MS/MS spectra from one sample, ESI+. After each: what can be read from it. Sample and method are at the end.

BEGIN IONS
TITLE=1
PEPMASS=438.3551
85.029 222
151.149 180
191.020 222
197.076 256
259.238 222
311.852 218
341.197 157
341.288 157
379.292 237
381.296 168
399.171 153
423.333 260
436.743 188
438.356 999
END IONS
By mass alone: 151.149 C11H19+, 85.029 C4H5O2+. Formula: undetermined. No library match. RT = 6.6 min

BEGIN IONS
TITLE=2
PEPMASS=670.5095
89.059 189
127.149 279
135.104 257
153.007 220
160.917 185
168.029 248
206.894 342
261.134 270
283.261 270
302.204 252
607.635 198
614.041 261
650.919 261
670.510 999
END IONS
By mass alone: 127.149 C9H19+, 89.059 C4H9O2+. Formula: undetermined. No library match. RT = 8.3 min

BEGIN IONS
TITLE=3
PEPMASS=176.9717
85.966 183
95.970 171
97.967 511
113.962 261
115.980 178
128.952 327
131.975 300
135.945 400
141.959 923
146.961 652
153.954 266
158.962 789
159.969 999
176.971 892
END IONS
Precursor loses CH2O to 146.961. Tentative composition CH7O6P2+. A better scan would help confirm this. RT = 10.0 min

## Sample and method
Source: Homo sapiens
Acquired on: maXis
Study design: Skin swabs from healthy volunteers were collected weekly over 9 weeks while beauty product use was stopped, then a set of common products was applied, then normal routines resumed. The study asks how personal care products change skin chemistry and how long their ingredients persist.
Treatment: no beauty products
Time: week 1.5
Material: skin swab, Armpit
Clinical group: healthy
Method: C18 positive ESI, maXis Q-TOF
Study: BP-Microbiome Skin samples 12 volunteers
